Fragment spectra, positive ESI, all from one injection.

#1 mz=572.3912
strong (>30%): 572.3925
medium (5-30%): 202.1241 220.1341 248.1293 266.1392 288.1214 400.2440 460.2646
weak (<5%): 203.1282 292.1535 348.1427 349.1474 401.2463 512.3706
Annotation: Neutral losses: C2H4O2 to 512.3706. Formula candidates: C29H54N3O8+ (score 0.13, explains 88%). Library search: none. Eluted at 10.5 min.

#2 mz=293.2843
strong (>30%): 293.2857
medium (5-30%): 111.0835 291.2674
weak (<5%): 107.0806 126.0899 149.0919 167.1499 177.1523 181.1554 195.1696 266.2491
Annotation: No formula scored well. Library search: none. Eluted at 10.5 min.

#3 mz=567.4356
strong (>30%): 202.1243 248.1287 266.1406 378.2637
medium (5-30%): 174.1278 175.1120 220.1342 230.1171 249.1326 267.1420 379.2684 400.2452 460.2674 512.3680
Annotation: Formula candidates: C32H59N2O6+ (score 0.72, explains 75%). Top candidate: [M+NH4]+ of C32H55NO6. If C32H59N2O6+: peaks explained: 378.2637 C22H36NO4+, 266.1406 C14H20NO4+, 248.1287 C14H18NO3+, 230.1171 C14H16NO2+, 220.1342 C13H18NO2+, 202.1243 C13H16NO+, 175.1120 C12H15O+, 174.1278 C12H16N+. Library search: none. Eluted at 10.5 min.

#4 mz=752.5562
strong (>30%): 184.0741 [C5H15NO4P+] 752.5574 [precursor]
medium (5-30%): 131.0844 163.0778 168.0783 [C5H15NO3P+] 181.0486 [C9H9O4+] 361.2708 365.1388 392.2881 487.3528 [C27H52O5P+] 502.2872 611.5363 612.5448 [C37H75NO3P+ (loss of C6H4O4)] 749.5011
Annotation: Tentative composition C43H79NO7P+. Class: Glycerophospholipids. (p = 0.74). Eluted at 10.5 min.

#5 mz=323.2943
strong (>30%): 183.1377 [C11H19O2+ (loss of C10H20)] 323.2943 [precursor]
medium (5-30%): 95.0874 99.0432 [C5H7O2+] 105.0845 119.0871 123.0789 123.1180 [C9H15+] 155.1066 [C9H15O2+ (loss of C12H24)] 165.1282 [C11H17O+ (loss of C10H22O)] 184.1420 207.1768 305.2832 [C21H37O+ (loss of H2O)] 321.2423
Annotation: Tentative composition C21H39O2+. (p = 0.81). Eluted at 10.6 min.
Structure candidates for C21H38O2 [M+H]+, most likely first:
decyl undec-10-ynoate, C#CCCCCCCCCC(=O)OCCCCCCCCCC, p=17%
3-Hexadecyl-5-methylfuran-2(5H)-one, CCCCCCCCCCCCCCCCC1=CC(C)OC1=O, p=10%
not listed, p=73%

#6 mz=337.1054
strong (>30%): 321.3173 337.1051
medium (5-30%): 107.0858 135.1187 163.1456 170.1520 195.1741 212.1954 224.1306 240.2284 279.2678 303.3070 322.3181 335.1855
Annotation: Low-mass fragments fit 107.0858 C8H11+. No formula scored well. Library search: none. Eluted at 10.6 min.

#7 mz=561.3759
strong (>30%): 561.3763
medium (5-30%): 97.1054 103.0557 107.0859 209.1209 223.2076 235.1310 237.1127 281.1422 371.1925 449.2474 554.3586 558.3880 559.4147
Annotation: Low-mass fragments fit 107.0859 C8H11+, 103.0557 C8H7+. No formula scored well. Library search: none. Eluted at 10.6 min.

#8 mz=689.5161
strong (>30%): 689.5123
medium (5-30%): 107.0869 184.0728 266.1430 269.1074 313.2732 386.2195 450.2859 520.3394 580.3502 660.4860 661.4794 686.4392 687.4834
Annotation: Low-mass fragments fit 107.0869 C8H11+. No formula scored well. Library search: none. Eluted at 10.6 min.

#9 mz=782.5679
strong (>30%): 184.0742 [C5H15NO4P+]
medium (5-30%): 125.0003 [C2H6O4P+] 151.1516 185.0801 311.2585 [C19H35O3+] 361.2728 [C23H37O3+] 598.5132 752.5567 [C43H79NO7P+ (loss of CH2O)] 755.5525 779.5098 779.6234 780.5004 780.5480 782.5706 [precursor]
Annotation: C44H81NO8P+; most likely C44H80NO8P as [M+H]+. No structure assigned. (p = 0.88). Eluted at 10.7 min.

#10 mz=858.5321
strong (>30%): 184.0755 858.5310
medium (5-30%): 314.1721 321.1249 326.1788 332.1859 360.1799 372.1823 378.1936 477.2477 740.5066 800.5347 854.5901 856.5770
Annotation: No formula scored well. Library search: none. Eluted at 10.7 min.

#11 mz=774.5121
strong (>30%): 774.5128 [precursor]
medium (5-30%): 184.0726 [C5H15NO4P+] 259.1011 260.1648 [C16H22NO2+] 288.1614 [C17H22NO3+] 295.1180 334.1661 [C18H24NO5+] 335.1671 351.1787 602.3625 [C34H53NO6P+ (loss of C10H20O2)] 662.3847 [C36H57NO8P+ (loss of C8H16)] 714.4894 [C42H69NO6P+ (loss of C2H4O2)] 715.4924 772.4983
Annotation: Tentative composition C44H73NO8P+. This scan alone may not settle the call. (p = 0.59). Eluted at 10.8 min.

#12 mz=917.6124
strong (>30%): 415.1765 [C23H27O7+] 471.2392 [C27H35O7+] 527.3013 [C31H43O7+] 528.3032 693.3619 [C40H53O10+] 749.4266 [C44H61O10+ (loss of C12H24)] 750.4303
medium (5-30%): 416.1794 472.2407 563.2275 [C32H35O9+] 637.3007 [C36H45O10+] 694.3658 731.4152 [C44H59O9+ (loss of C12H26O)] 805.4885 [C48H69O10+ (loss of C8H16)]
Annotation: Tentatively CC(C)(C)c1cc(CCC(=O)OCC(CO)(COC(=O)CCc2cc(C(C)(C)C)c(O)c(C(C)(C)C)c2)COC(=O)CCc2cc(C(C)(C)C)c(O)c(C(C)(C)C)c2)cc(C(C)(C)C)c1O (C56H84O10, [M+H]+). (p = 0.66). Eluted at 10.8 min.
Structure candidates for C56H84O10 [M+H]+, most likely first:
CC(C)(C)c1cc(CCC(=O)OCC(CO)(COC(=O)CCc2cc(C(C)(C)C)c(O)c(C(C)(C)C)c2)COC(=O)CCc2cc(C(C)(C)C)c(O)c(C(C)(C)C)c2)cc(C(C)(C)C)c1O, p=66%
not listed, p=34%

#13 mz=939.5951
strong (>30%): 939.5955 [precursor]
weak (<5%): 163.1096 [C9H16NaO+] 219.1748 [C15H23O+] 415.1780 [C23H27O7+] 416.1776 471.2439 472.2511 527.2971 528.3060 639.4213 [C37H60NaO7+] 661.4125 750.4298 935.6454 936.6445
Annotation: Tentative composition C56H84NaO10+. (p = 0.83). Eluted at 10.8 min.

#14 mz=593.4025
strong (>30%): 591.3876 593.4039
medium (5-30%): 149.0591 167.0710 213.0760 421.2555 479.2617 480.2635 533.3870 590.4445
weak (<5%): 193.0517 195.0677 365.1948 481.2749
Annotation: Tentative composition C32H58NaO8+. Eluted at 10.8 min.

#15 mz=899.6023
strong (>30%): 219.1757 [C15H23O+] 899.6042 [precursor]
medium (5-30%): 220.1775
weak (<5%): 205.1215 221.1835 593.4020 681.4411 682.4401 897.6071
Annotation: Tentative composition C56H83O9+. (p = 0.67). Eluted at 10.8 min.
Structure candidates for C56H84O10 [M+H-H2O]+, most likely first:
CC(C)(C)c1cc(CCC(=O)OCC(CO)(COC(=O)CCc2cc(C(C)(C)C)c(O)c(C(C)(C)C)c2)COC(=O)CCc2cc(C(C)(C)C)c(O)c(C(C)(C)C)c2)cc(C(C)(C)C)c1O, p=32%
not listed, p=68%

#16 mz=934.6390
strong (>30%): 415.1766 [C23H27O7+] 471.2383 [C27H35O7+] 527.3000 [C31H43O7+] 934.6415 [precursor]
medium (5-30%): 219.1764 [C15H23O+] 416.1787 472.2421 528.3079 563.2286 583.3655 [C35H51O7+] 639.4295 [C39H59O7+] 731.4134 749.4271 [C44H61O10+ (loss of C12H27N)] 805.4893 [C48H69O10+ (loss of C8H19N)]
Annotation: Tentatively CC(C)(C)c1cc(CCC(=O)OCC(CO)(COC(=O)CCc2cc(C(C)(C)C)c(O)c(C(C)(C)C)c2)COC(=O)CCc2cc(C(C)(C)C)c(O)c(C(C)(C)C)c2)cc(C(C)(C)C)c1O or a related isomer (C56H84O10, [M+NH4]+). Another ion of the same compound would help confirm this. (p = 0.51). Eluted at 10.8 min.

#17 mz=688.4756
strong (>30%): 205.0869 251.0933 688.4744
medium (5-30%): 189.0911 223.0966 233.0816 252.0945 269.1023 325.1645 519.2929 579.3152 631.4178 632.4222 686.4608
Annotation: Formula candidates: C40H66NO8+ (score 0.28, explains 92%). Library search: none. Eluted at 10.8 min.

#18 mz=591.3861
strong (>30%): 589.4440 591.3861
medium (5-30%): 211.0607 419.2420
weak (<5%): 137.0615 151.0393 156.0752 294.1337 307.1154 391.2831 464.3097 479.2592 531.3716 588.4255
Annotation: Tentative composition C32H56NaO8+. Eluted at 10.8 min.

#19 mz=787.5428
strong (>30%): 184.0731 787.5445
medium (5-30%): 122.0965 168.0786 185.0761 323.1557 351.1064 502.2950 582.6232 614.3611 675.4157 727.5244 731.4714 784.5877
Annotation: Neutral losses: C2H4O2 to 727.5244. Low-mass fragments fit 122.0965 C8H12N+. No formula scored well. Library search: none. Eluted at 10.8 min.

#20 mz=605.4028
strong (>30%): 605.4031 [precursor]
medium (5-30%): 179.0714 [C10H11O3+] 225.0766 [C11H13O5+] 493.2788 [C25H42NaO8+ (loss of C8H16)]
weak (<5%): 151.0776 197.0833 207.0660 [C11H11O4+] 321.1359 [C17H21O6+] 363.1433 [C17H24NaO7+] 381.1537 [C17H26NaO8+] 382.1564 433.2563 [C23H38NaO6+ (loss of C10H20O2)] 494.2831 545.3826 [C31H54NaO6+ (loss of C2H4O2)]
Annotation: C33H58NaO8+; most likely C33H58O8 as [M+Na]+. No structure assigned. (p = 0.77). Eluted at 10.9 min.

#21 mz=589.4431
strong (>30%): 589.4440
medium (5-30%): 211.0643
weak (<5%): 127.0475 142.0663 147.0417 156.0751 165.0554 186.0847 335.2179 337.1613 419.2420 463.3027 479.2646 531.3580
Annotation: Low-mass fragments fit 142.0663 C10H8N+. No formula scored well. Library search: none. Eluted at 10.9 min.

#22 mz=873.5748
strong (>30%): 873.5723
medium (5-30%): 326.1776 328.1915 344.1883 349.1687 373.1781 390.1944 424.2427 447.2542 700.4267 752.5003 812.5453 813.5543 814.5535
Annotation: Neutral losses: C2H4O2 to 813.5543. No formula scored well. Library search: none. Eluted at 10.9 min.

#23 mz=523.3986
strong (>30%): 161.0600 [C10H9O2+] 225.0756 [C11H13O5+] 299.1523 521.3917
medium (5-30%): 133.0656 [C9H9O+] 137.0626 179.0695 [C10H11O3+] 189.0530 190.0591 207.0668 [C11H11O4+] 250.1420 271.1532 [C14H23O5+] 281.1404 [C15H21O5+] 520.3957
Annotation: Tentative composition C31H55O6+. (p = 0.80). Eluted at 10.9 min.

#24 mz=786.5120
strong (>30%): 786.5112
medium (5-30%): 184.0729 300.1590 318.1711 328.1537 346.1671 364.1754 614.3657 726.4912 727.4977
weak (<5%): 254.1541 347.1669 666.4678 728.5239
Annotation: Neutral losses: C2H4O2 to 726.4912. No formula scored well. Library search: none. Eluted at 10.9 min.

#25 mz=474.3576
strong (>30%): 160.1129 [C11H14N+] 288.2320 [C19H30NO+ (loss of C10H18O3)] 362.2337 [C21H32NO4+ (loss of C8H16)] 474.3565 [precursor]
medium (5-30%): 204.0991 206.1178 [C12H16NO2+] 222.1111 [C12H16NO3+] 223.1170 250.1095 [C13H16NO4+] 251.1149 289.2362 316.2304 363.2359 364.2413
Annotation: Tentative composition C29H48NO4+. (p = 0.81). Eluted at 10.9 min.

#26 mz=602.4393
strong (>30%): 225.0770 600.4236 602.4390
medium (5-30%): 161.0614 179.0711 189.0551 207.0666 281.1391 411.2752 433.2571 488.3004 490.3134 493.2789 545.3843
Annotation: Formula candidates: C36H60NO6+ (score 0.46, explains 88%). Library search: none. Eluted at 11.0 min.

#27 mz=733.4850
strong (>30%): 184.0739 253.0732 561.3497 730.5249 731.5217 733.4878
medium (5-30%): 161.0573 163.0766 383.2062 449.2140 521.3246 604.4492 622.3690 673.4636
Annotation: Neutral losses: C2H4O2 to 673.4636. No formula scored well. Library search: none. Eluted at 11.0 min.

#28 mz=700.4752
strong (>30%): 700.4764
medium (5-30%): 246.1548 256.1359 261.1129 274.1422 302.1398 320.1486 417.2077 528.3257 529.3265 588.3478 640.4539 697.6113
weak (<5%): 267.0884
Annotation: Neutral losses: C2H4O2 to 640.4539. No formula scored well. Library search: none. Eluted at 11.0 min.

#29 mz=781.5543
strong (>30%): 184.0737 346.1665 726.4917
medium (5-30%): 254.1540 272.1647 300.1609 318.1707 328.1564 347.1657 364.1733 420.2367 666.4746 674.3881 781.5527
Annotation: Tentative composition C44H79NO8P+. What was isolated is the M+1 isotope of that ion. (p = 0.51). Eluted at 11.0 min.

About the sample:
Organism or sample type: Tunicata
MS platform: Bruker Maxis qTOF
Preparation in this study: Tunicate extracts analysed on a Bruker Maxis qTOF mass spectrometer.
Study design: Extracts of South African tunicates were profiled by LC-MS/MS for molecular networking. The runs are individual collected specimens with no designed comparison.
Sample metadata: method: Bruker Maxis qTOF; material: tunicate extract; setting: South Africa marine collection
Dataset: South African Tunicate Collection
Keywords: Tunicates
